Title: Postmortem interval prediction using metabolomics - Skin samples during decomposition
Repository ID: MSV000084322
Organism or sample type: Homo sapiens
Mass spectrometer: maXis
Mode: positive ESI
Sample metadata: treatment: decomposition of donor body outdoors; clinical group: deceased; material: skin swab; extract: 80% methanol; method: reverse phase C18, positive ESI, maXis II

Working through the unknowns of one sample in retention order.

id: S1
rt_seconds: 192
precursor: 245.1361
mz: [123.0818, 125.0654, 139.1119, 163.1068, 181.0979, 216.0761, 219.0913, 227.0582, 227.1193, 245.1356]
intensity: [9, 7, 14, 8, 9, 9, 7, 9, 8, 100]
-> Ion formula probably C12H21O5+. This scan alone may not settle the call.

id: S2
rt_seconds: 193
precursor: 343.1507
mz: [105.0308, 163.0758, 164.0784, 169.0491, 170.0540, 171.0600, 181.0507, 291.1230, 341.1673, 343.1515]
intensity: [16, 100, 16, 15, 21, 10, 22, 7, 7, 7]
label: [null, "C10H11O2+ (C10H12O3 lost)", null, "C8H9O4+ (C12H14O lost)", null, null, "C9H9O4+ (C11H14O lost)", "C16H19O5+ (C4H4 lost)", null, "precursor"]
-> [M+H]+ of C20H22O5; a weak lead is Di(propylene glycol) dibenzoate, CC(COCC(C)OC(=O)c1ccccc1)OC(=O)c1ccccc1 or something close to it.
Ranked candidates for C20H22O5 [M+H]+: Di(propylene glycol) dibenzoate, CC(COCC(C)OC(=O)c1ccccc1)OC(=O)c1ccccc1, p=43%; other, p=57%

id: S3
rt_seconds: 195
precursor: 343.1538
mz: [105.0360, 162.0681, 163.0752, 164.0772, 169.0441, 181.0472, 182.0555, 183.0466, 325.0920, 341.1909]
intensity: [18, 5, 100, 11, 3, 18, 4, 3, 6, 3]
label: [null, null, "C10H11O2+ (C10H12O3 lost)", null, null, null, null, null, null, null]
-> Tentatively Di(propylene glycol) dibenzoate, CC(COCC(C)OC(=O)c1ccccc1)OC(=O)c1ccccc1 (C20H22O5, [M+H]+). Class: Benzene and substituted derivatives.
Ranked candidates for C20H22O5 [M+H]+: Di(propylene glycol) dibenzoate, CC(COCC(C)OC(=O)c1ccccc1)OC(=O)c1ccccc1, p=60%; 2-(2-benzoyloxypropoxy)propyl benzoate, CC(COC(=O)c1ccccc1)OCC(C)OC(=O)c1ccccc1, p=7%; 3-(3-benzoyloxypropoxy)propyl benzoate, O=C(OCCCOCCCOC(=O)c1ccccc1)c1ccccc1, p=6%; other, p=27%

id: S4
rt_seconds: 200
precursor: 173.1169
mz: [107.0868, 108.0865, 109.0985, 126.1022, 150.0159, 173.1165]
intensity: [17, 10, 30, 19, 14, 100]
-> Ion formula probably C9H17O3+.

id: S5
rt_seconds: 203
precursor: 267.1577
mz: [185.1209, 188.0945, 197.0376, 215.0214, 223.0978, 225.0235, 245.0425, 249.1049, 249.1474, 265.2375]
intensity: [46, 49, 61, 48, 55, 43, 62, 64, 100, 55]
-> Mass differences fit H2O to 249.1474.

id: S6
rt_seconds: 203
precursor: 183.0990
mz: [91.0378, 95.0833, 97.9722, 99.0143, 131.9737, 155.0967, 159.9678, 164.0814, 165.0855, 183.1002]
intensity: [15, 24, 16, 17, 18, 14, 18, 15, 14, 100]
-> The ion is C10H15O3+. This scan alone may not settle the call.

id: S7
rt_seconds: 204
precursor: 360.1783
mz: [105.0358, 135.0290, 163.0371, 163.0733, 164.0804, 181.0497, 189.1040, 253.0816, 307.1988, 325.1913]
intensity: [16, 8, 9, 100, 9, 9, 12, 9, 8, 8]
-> Ion formula probably C20H26NO5+. This scan alone may not settle the call. Some main peaks are unassigned, so the spectrum may be mixed.

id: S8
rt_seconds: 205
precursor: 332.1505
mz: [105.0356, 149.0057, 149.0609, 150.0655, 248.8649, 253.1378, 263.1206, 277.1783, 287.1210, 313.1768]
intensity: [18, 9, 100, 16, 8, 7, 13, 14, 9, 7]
label: [null, null, "C9H9O2+ (C9H13NO3 lost)", null, null, null, null, null, null, null]
-> Likely Diethylene glycol dibenzoate, O=C(OCCOCCOC(=O)c1ccccc1)c1ccccc1 (C18H18O5, [M+NH4]+). This scan alone may not settle the call.
Ranked candidates for C18H18O5 [M+NH4]+: Diethylene glycol dibenzoate, O=C(OCCOCCOC(=O)c1ccccc1)c1ccccc1, p=72%; other, p=28%

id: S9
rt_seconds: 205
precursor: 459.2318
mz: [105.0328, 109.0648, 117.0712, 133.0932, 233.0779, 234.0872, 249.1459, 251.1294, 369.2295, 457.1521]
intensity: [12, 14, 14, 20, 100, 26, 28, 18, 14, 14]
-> Ion formula probably C26H35O7+. This scan alone may not settle the call. Some main peaks are unassigned, so the spectrum may be mixed.

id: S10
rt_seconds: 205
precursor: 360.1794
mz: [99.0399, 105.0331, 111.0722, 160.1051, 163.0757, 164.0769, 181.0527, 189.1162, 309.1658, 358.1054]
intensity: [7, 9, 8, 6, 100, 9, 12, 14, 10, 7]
label: [null, "C7H5O+", null, null, "C10H11O2+ (C10H15NO3 lost)", null, null, null, null, null]
-> Ion formula probably C20H26NO5+.
Ranked candidates for C20H22O5 [M+NH4]+: Di(propylene glycol) dibenzoate, CC(COCC(C)OC(=O)c1ccccc1)OC(=O)c1ccccc1, p=21%; other, p=79%

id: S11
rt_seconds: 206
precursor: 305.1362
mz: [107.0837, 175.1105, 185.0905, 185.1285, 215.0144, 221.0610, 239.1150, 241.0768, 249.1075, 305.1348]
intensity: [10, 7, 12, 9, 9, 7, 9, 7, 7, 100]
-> Ion formula probably C15H22NaO5+. This ion alone may not settle the call.

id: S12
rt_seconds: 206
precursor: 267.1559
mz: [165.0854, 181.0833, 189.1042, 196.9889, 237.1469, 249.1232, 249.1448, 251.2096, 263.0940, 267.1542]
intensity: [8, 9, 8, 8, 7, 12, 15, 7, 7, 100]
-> Mass differences fit H2O to 249.1448, CH2O to 237.1469.

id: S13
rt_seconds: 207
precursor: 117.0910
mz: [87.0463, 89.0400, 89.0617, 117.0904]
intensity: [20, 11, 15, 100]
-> The ion is C6H13O2+. This scan alone may not settle the call.

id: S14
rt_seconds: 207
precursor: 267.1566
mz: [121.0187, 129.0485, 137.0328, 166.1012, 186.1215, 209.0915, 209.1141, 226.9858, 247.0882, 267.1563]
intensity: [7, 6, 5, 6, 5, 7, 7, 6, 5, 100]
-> Ion formula probably C15H23O4+. This scan alone may not settle the call.

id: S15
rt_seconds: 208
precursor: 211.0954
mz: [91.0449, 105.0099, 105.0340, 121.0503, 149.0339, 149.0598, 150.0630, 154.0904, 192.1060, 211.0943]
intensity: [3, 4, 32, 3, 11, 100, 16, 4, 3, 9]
label: [null, null, "C7H5O+ benzoyl", null, null, "C9H9O2+ (C2H6O2 lost)", null, null, null, "precursor"]
-> Likely 2-(2-Hydroxyethoxy)ethyl benzoate, O=C(OCCOCCO)c1ccccc1 (C11H14O4, [M+H]+). Class: Benzene and substituted derivatives. This scan alone may not settle the call.
Ranked candidates for C11H14O4 [M+H]+: 2-(2-Hydroxyethoxy)ethyl benzoate, O=C(OCCOCCO)c1ccccc1, p=76%; other, p=24%

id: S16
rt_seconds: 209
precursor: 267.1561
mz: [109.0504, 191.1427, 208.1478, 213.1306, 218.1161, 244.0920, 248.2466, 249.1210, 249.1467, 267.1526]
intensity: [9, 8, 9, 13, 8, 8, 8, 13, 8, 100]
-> Mass differences fit H2O to 249.1467.

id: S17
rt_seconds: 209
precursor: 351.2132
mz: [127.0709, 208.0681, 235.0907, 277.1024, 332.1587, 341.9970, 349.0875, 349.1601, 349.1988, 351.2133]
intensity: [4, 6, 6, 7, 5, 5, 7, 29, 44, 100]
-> Ion formula probably C18H32NaO5+. This ion alone may not settle the call.

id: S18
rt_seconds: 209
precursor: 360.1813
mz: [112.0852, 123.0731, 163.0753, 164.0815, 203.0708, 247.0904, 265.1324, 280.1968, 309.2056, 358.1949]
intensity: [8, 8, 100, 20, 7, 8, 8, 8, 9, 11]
label: [null, null, "C10H11O2+ (C10H15NO3 lost)", null, "C12H11O3+ (C8H15NO2 lost)", null, null, null, null, null]
-> Likely Di(propylene glycol) dibenzoate, CC(COCC(C)OC(=O)c1ccccc1)OC(=O)c1ccccc1 or a close isomer (C20H22O5, [M+NH4]+). Class: Benzene and substituted derivatives. This scan alone may not settle the call.
Ranked candidates for C20H22O5 [M+NH4]+: Di(propylene glycol) dibenzoate, CC(COCC(C)OC(=O)c1ccccc1)OC(=O)c1ccccc1, p=46%; 2-(2-benzoyloxypropoxy)propyl benzoate, CC(COC(=O)c1ccccc1)OCC(C)OC(=O)c1ccccc1, p=19%; 2-(1-benzoyloxypropan-2-yloxy)propyl benzoate, CC(COC(=O)c1ccccc1)OC(C)COC(=O)c1ccccc1, p=9%; 3-(3-benzoyloxypropoxy)propyl benzoate, O=C(OCCCOCCCOC(=O)c1ccccc1)c1ccccc1, p=8%; other, p=18%

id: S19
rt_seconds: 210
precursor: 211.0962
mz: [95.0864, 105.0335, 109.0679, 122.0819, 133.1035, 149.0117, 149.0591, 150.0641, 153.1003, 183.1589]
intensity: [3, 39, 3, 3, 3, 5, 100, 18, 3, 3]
label: [null, "C7H5O+ benzoyl", null, null, null, null, "C9H9O2+ (C2H6O2 lost)", null, null, null]
-> Likely 2-(2-Hydroxyethoxy)ethyl benzoate, O=C(OCCOCCO)c1ccccc1 (C11H14O4, [M+H]+). This scan alone may not settle the call.
Ranked candidates for C11H14O4 [M+H]+: 2-(2-Hydroxyethoxy)ethyl benzoate, O=C(OCCOCCO)c1ccccc1, p=76%; other, p=24%

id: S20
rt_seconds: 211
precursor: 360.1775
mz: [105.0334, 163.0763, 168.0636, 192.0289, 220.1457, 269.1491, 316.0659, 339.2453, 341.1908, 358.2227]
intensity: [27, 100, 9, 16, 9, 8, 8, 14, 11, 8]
label: ["C7H5O+", "C10H11O2+ (C10H15NO3 lost)", null, "C9H6NO4+ (C11H20O lost)", null, null, null, null, null, null]
-> Likely Di(propylene glycol) dibenzoate, CC(COCC(C)OC(=O)c1ccccc1)OC(=O)c1ccccc1 or a close isomer (C20H22O5, [M+NH4]+). Class: Benzene and substituted derivatives. This scan alone may not settle the call.
Ranked candidates for C20H22O5 [M+NH4]+: Di(propylene glycol) dibenzoate, CC(COCC(C)OC(=O)c1ccccc1)OC(=O)c1ccccc1, p=46%; 2-(2-benzoyloxypropoxy)propyl benzoate, CC(COC(=O)c1ccccc1)OCC(C)OC(=O)c1ccccc1, p=19%; 2-(1-benzoyloxypropan-2-yloxy)propyl benzoate, CC(COC(=O)c1ccccc1)OC(C)COC(=O)c1ccccc1, p=9%; 3-(3-benzoyloxypropoxy)propyl benzoate, O=C(OCCCOCCCOC(=O)c1ccccc1)c1ccccc1, p=8%; other, p=18%

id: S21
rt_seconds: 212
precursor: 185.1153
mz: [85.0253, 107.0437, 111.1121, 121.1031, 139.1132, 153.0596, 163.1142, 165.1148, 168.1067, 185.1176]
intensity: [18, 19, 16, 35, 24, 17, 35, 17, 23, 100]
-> The ion is C10H17O3+. This scan alone may not settle the call. Some main peaks are unassigned, so the spectrum may be mixed.

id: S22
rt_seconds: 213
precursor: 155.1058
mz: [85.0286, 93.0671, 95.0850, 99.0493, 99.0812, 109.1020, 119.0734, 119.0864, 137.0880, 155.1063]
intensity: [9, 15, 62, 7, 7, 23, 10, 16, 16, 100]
label: ["C4H5O2+ (C5H10 lost)", null, "C7H11+ (C2H4O2 lost)", null, "C6H11O+ (C3H4O lost)", "C8H13+ (CH2O2 lost)", null, "C9H11+ (2 H2O lost)", null, "precursor"]
-> C9H15O2+; most likely C9H14O2 as [M+H]+. No structure assigned. This scan alone may not settle the call.
Ranked candidates for C9H14O2 [M+H]+: 5-pent-1-enyloxolan-2-one, CCCC=CC1CCC(=O)O1, p=13%; 5-(3-methylbut-1-enyl)oxolan-2-one, CC(C)C=CC1CCC(=O)O1, p=4%; other, p=83%

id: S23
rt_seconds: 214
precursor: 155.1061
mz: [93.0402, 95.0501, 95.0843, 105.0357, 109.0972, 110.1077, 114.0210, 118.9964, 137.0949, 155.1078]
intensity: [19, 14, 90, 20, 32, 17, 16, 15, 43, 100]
label: [null, "C6H7O+ (C3H8O lost)", "C7H11+ (C2H4O2 lost)", null, null, null, null, null, "C9H13O+ (H2O lost)", "precursor"]
-> C9H15O2+; most likely C9H14O2 as [M+H]+. No structure assigned.
Ranked candidates for C9H14O2 [M+H]+: 5-pentyl-3H-furan-2-one, CCCCCC1=CCC(=O)O1, p=21%; other, p=79%

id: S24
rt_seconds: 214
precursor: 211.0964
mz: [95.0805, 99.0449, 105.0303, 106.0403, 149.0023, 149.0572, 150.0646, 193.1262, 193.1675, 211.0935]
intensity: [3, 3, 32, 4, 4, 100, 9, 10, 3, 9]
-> The ion is C11H15O4+. This scan alone may not settle the call. Some main peaks are unassigned, so the spectrum may be mixed.

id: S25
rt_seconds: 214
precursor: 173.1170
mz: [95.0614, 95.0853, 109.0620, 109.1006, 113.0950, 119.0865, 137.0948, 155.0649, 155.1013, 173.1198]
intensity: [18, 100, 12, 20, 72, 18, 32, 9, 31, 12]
label: [null, "C7H11+ (C2H6O3 lost)", null, "C8H13+ (CH2O2 + H2O lost)", "C7H13O+ (C2H4O2 lost)", "C9H11+ (3 H2O lost)", "C9H13O+ (2 H2O lost)", null, null, null]
-> C9H17O3+; most likely C9H16O3 as [M+H]+. No structure assigned.

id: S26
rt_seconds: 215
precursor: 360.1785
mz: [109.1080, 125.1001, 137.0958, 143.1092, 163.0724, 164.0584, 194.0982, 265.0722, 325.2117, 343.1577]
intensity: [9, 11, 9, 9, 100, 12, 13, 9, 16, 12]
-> Ion formula probably C20H26NO5+. This scan alone may not settle the call. Some main peaks are unassigned, so the spectrum may be mixed.

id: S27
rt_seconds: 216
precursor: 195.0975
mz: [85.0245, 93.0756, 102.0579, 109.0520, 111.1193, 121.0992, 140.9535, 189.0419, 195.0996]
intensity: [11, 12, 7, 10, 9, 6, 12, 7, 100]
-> The ion is C9H16NaO3+. This ion alone may not settle the call.

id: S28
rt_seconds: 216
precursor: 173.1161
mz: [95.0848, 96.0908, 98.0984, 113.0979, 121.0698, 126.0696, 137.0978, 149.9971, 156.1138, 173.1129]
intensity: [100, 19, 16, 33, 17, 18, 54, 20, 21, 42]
label: ["C7H11+ (C2H6O3 lost)", null, null, "C7H13O+ (C2H4O2 lost)", null, null, "C9H13O+ (2 H2O lost)", null, null, null]
-> C9H17O3+; most likely C9H16O3 as [M+H]+. No structure assigned.
Ranked candidates for C9H16O3 [M+H]+: 5-hydroxy-4-methyl-6-propan-2-yloxan-2-one, CC(C)C1OC(=O)CC(C)C1O, p=14%; Prelactone B, CC(C)C1OC(=O)CC(O)C1C, p=10%; 2-(5-ethyl-4-methyloxolan-2-yl)acetic acid, CCC1OC(CC(=O)O)CC1C, p=5%; other, p=71%

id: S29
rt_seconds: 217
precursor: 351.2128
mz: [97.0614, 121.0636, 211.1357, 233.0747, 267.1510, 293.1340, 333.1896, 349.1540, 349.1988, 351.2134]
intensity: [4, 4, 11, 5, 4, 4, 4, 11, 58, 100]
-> Ion formula probably C18H32NaO5+. This scan alone may not settle the call.

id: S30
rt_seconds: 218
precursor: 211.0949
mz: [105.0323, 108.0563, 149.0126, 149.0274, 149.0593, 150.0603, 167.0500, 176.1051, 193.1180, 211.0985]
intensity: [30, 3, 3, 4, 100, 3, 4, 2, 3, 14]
label: ["C7H5O+ benzoyl", null, null, null, "C9H9O2+ (C2H6O2 lost)", null, null, null, null, "precursor"]
-> Likely 2-(2-Hydroxyethoxy)ethyl benzoate, O=C(OCCOCCO)c1ccccc1 (C11H14O4, [M+H]+). Class: Benzene and substituted derivatives.
Ranked candidates for C11H14O4 [M+H]+: 2-(2-Hydroxyethoxy)ethyl benzoate, O=C(OCCOCCO)c1ccccc1, p=74%; other, p=26%

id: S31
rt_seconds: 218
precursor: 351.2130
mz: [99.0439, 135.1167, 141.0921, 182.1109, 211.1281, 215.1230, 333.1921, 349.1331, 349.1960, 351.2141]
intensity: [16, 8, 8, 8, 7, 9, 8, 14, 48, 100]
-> Ion formula probably C20H31O5+. This scan alone may not settle the call.

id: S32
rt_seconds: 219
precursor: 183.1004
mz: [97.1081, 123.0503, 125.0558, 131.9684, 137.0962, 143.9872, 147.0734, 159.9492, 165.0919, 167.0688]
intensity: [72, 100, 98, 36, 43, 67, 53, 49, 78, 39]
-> Mass differences fit H2O to 165.0919, CH2O2 to 137.0962.

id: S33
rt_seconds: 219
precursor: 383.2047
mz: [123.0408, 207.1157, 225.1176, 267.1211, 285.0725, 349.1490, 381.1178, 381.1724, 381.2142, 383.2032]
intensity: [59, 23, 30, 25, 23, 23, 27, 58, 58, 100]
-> Unassigned.

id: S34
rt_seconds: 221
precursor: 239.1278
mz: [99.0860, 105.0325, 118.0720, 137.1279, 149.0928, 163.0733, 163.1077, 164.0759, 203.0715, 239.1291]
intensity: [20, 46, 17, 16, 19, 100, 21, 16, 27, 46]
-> The ion is C13H19O4+. This scan alone may not settle the call. Some main peaks are unassigned, so the spectrum may be mixed.
